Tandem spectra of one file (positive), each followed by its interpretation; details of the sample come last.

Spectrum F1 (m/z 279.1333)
91.0545;20.4 [C7H7+ (C7H12N2O4 lost)]
107.0478;14.3 [C7H7O+ (C7H12N2O3 lost)]
116.0716;43.0
119.0496;23.5
120.0798;10.3 [C8H10N+ (C6H9NO4 lost)]
121.0656;16.3
134.0992;10.2
136.0747;100.0 [C8H10NO+ (C6H9NO3 lost)]
137.0800;26.0
149.0231;19.6 [C8H5O3+ (C6H14N2O lost)]
182.0568;12.6 [C9H10O4+•]
200.0704;12.3 [C12H10NO2+ (C2H9NO2 lost)]
234.1275;12.6
249.1493;10.7
-> C14H19N2O4+; most likely C14H18N2O4 as [M+H]+. No structure assigned. Likely class: Carboxylic acids and derivatives. Eluted at 50 s.

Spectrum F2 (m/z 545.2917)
159.0728;16.6
173.1270;80.7 [C8H17N2O2+]
187.1093;14.3 [C11H13N3+•]
201.1216;33.5 [C9H17N2O3+]
202.1257;12.6
203.1030;100.0 [C9H11N6+]
204.1059;20.8
229.1151;14.9 [C8H15N5O3+•]
229.1510;14.9
230.0781;12.5
272.1604;55.9
279.1303;12.2
343.1919;21.1 [C10H27N6O7+]
407.1556;12.6 [C20H25NO8+•]
-> C23H41N6O9+; most likely C23H40N6O9 as [M+H]+. No structure assigned. Likely class: Polypeptides. A better scan would help confirm this. Eluted at 48 s.
Ranked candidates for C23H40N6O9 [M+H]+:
  CC(NC(=O)C(NC(=O)C(N)C(C)O)C(C)C)C(=O)NC(C)C(=O)N1CCCC1C(=O)NC(CO)C(=O)O, p=0.37
  none of these, p=0.63

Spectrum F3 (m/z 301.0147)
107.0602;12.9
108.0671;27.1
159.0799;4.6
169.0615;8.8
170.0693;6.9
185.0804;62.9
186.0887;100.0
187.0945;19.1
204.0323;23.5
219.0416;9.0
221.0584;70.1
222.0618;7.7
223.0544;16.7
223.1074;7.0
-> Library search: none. No formula scored well. Losses from the precursor: SO3 to 221.0584. Eluted at 44 s.

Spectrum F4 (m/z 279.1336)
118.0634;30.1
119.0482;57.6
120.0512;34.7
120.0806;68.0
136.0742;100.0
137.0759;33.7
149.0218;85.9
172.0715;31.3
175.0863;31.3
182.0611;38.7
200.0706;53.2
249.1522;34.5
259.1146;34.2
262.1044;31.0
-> Best ion formula, uncertain: C14H19N2O4+. A better scan would help confirm this. Eluted at 52 s.

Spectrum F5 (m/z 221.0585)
107.0599;35.3 [C6H7N2+ (C4H3ClN2 lost)]
108.0675;85.7 [C6H8N2+•]
120.0808;39.7 [C8H10N+ (C2ClN3 lost)]
148.0742;11.3 [C7H8N4+•]
158.0951;23.0
159.0774;33.3 [C9H9N3+•]
164.0717;12.5
169.0649;25.3
170.0691;14.4
174.0879;16.2
185.0813;72.5 [C10H9N4+ (HCl lost)]
186.0886;100.0 [C10H10N4+•]
187.0928;26.9
221.0582;27.6 [precursor]
-> Best ion formula, uncertain: C10H10ClN4+. Eluted at 45 s.
Ranked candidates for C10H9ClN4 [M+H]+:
  4-N-(6-chloropyridazin-3-yl)benzene-1,4-diamine, Nc1ccc(Nc2ccc(Cl)nn2)cc1, p=0.11
  Nc1ccc(Nc2nccc(Cl)n2)cc1 (in silico), p=0.05
  none of these, p=0.84

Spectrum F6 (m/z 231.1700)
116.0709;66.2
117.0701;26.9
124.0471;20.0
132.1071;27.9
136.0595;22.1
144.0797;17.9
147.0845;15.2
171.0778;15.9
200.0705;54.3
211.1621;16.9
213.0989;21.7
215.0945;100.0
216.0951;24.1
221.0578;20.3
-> Best ion formula, uncertain: C11H23N2O3+. A better scan would help confirm this. Much of the strong signal is not assigned to this ion. Eluted at 47 s.

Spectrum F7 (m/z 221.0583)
103.0540;14.5 [C8H7+ (C2H3ClN4 lost)]
107.0599;29.6 [C6H7N2+ (C4H3ClN2 lost)]
108.0674;58.2 [C6H8N2+•]
109.0723;14.9
119.0725;14.2 [C8H9N+•]
120.0800;51.2 [C8H10N+ (C2ClN3 lost)]
130.0626;14.0
158.0695;16.1
170.0686;19.4
176.1037;14.6
185.0806;100.0 [C10H9N4+ (HCl lost)]
186.0886;98.1 [C10H10N4+•]
187.0921;15.3
221.0588;13.7 [precursor]
-> C10H10ClN4+; most likely C10H9ClN4 as [M+H]+. No structure assigned. Eluted at 43 s.

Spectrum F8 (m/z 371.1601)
129.1016;11.2 [C6H13N2O+]
130.0491;13.0 [C5H8NO3+]
136.0731;14.2
138.0623;13.0
174.0901;11.0 [C11H12NO+ (C9H11NO4 lost)]
176.0692;100.0 [C10H10NO2+ (C10H13NO3 lost)]
177.0733;12.4
188.0696;28.7 [C11H10NO2+ (C9H13NO3 lost)]
189.0744;11.0
203.0735;11.8
215.1348;16.3
217.1080;14.3 [C13H15NO2+•]
325.1513;17.8
371.1602;56.6 [precursor]
-> Best ion formula, uncertain: C20H23N2O5+. Eluted at 57 s.

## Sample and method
The study covers: Homo sapiens, Rattus norvegicus
Acquired on: maXis
Preparation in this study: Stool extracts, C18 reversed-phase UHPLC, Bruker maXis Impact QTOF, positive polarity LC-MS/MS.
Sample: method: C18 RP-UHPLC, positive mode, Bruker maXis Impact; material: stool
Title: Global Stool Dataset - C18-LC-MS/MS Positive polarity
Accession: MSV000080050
